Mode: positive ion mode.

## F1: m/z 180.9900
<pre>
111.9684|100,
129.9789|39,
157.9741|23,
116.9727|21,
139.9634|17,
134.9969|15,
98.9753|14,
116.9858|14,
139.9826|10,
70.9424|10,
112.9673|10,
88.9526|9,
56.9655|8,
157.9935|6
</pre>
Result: Likely inorganic or metal-containing ion. RT = 8.3 min

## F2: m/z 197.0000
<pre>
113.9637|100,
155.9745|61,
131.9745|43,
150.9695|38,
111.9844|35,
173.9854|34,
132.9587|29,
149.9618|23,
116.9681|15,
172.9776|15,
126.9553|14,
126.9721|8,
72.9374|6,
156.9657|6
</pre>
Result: Likely iron adduct ion: FeC4H10N2O2Na+. RT = 8.9 min

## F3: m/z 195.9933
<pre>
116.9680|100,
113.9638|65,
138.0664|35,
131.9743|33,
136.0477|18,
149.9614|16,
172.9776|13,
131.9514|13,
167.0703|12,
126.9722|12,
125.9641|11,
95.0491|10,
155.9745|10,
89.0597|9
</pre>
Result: Likely inorganic or metal-containing ion. RT = 9.5 min

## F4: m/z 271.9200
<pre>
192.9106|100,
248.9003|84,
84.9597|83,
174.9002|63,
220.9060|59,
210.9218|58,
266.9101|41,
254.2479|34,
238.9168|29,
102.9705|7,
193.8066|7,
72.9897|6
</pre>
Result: Likely inorganic or metal-containing ion. RT = 9.0 min

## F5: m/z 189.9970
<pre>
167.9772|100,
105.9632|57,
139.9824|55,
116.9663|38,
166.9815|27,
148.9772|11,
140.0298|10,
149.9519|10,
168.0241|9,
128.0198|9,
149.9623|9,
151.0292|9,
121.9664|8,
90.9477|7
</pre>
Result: Likely inorganic or metal-containing ion. RT = 8.5 min

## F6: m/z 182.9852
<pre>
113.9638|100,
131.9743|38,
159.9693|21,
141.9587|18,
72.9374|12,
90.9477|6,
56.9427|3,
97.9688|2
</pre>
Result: Likely inorganic or metal-containing ion. RT = 8.6 min

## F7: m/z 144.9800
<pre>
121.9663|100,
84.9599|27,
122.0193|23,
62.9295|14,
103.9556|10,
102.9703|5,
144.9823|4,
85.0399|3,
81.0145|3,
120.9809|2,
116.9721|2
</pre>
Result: Likely inorganic or metal-containing ion. RT = 9.0 min

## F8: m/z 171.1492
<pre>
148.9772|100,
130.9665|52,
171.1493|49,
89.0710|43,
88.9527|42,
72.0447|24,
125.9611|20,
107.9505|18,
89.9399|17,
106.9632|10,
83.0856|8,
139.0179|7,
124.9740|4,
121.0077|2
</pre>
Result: Tentative composition C9H19N2O+. This scan alone may not settle the call. Much of the strong signal is not assigned to this ion. RT = 9.0 min

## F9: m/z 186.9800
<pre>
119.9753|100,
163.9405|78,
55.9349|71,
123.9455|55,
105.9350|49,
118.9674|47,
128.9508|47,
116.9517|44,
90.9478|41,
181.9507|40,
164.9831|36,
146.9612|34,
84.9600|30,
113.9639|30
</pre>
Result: Likely inorganic or metal-containing ion. RT = 9.3 min

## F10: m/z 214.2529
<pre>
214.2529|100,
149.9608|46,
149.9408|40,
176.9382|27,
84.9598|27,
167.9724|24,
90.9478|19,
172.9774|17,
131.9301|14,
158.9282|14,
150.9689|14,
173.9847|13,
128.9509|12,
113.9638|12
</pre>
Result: Unassigned. RT = 9.1 min

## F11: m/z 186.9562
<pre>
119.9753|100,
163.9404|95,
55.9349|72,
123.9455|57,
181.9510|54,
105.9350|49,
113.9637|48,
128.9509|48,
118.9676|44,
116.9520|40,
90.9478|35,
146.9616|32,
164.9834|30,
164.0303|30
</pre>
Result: Likely inorganic or metal-containing ion. RT = 9.0 min

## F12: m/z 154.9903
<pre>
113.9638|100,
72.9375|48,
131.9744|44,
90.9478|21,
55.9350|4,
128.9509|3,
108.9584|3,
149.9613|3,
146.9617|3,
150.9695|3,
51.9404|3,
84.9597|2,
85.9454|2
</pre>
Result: Likely inorganic or metal-containing ion. RT = 8.4 min

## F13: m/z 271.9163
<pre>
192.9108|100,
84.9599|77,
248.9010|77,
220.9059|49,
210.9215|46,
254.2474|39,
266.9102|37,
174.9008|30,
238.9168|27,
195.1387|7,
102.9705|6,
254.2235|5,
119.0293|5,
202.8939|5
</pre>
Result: Likely inorganic or metal-containing ion. RT = 8.4 min

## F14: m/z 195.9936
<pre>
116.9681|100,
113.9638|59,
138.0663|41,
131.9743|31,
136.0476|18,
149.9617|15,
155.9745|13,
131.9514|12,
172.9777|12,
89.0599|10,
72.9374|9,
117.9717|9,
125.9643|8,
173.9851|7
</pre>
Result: Likely inorganic or metal-containing ion. RT = 8.7 min

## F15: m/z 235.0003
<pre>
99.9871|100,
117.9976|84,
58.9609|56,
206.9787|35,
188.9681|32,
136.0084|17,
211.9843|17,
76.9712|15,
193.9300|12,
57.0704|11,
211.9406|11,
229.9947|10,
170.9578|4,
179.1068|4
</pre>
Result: Likely inorganic or metal-containing ion. RT = 9.0 min

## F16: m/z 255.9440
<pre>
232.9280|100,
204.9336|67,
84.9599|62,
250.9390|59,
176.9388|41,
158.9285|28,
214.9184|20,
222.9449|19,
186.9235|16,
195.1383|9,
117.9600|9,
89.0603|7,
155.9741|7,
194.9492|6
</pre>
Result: Likely inorganic or metal-containing ion. RT = 8.7 min

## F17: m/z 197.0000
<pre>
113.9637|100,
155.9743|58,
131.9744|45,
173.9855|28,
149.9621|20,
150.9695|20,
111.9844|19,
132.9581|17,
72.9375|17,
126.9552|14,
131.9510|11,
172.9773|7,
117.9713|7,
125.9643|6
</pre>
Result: Likely iron adduct ion: FeC4H10N2O2Na+. RT = 9.3 min

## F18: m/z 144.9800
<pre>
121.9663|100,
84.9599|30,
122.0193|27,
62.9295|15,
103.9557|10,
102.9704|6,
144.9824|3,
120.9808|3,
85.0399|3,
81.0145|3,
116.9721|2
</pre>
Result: Likely inorganic or metal-containing ion. RT = 8.3 min

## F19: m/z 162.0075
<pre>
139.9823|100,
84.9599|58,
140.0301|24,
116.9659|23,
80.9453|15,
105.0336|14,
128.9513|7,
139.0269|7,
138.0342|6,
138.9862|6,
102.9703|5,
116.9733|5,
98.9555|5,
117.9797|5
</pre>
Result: Likely inorganic or metal-containing ion. RT = 9.0 min

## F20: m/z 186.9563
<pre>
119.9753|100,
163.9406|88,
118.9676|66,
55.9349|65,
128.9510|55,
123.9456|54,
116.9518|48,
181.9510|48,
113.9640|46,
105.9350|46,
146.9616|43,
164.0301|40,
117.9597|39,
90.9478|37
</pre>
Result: Likely inorganic or metal-containing ion. RT = 8.3 min

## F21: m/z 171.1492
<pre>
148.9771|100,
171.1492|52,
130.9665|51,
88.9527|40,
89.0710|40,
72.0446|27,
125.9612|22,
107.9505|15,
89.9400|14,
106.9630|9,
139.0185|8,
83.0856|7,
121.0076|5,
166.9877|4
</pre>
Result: Tentative composition C9H19N2O+. This scan alone may not settle the call. Much of the strong signal is not assigned to this ion. RT = 8.5 min

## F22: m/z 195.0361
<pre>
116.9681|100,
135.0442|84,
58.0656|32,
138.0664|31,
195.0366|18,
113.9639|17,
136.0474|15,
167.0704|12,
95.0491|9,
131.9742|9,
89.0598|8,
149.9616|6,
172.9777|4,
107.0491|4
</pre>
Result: Unassigned. RT = 9.4 min

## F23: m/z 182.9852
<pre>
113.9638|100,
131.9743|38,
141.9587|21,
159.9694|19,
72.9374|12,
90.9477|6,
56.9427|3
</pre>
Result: Likely inorganic or metal-containing ion. RT = 9.5 min

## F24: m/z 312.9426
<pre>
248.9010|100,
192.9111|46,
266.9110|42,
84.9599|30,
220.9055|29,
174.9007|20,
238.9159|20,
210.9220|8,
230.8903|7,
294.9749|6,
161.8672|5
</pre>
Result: Likely inorganic or metal-containing ion. RT = 8.3 min

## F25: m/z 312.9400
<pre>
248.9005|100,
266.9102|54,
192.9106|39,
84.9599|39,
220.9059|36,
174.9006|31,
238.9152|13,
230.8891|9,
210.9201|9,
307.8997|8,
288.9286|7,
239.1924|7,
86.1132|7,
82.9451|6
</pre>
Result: Likely inorganic or metal-containing ion. RT = 9.3 min

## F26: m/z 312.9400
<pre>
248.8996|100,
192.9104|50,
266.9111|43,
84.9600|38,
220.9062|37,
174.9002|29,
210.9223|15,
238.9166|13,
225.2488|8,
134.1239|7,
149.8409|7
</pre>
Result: Likely inorganic or metal-containing ion. RT = 8.9 min

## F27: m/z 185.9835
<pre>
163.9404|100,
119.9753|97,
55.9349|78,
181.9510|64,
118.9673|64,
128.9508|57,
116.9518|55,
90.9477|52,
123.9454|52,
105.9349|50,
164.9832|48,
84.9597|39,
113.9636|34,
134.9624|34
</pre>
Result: Likely inorganic or metal-containing ion. RT = 8.4 min

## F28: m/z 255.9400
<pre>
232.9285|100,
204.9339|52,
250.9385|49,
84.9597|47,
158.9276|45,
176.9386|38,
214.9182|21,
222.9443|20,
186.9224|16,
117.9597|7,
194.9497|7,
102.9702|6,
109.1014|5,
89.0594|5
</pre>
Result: Likely inorganic or metal-containing ion. RT = 9.5 min

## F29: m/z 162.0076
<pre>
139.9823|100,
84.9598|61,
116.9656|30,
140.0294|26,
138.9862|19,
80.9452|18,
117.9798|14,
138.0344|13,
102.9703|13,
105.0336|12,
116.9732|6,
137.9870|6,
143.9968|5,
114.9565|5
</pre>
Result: Likely inorganic or metal-containing ion. RT = 8.5 min

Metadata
MS platform: Q-Exactive plus
Run details: run type: blank
Dataset: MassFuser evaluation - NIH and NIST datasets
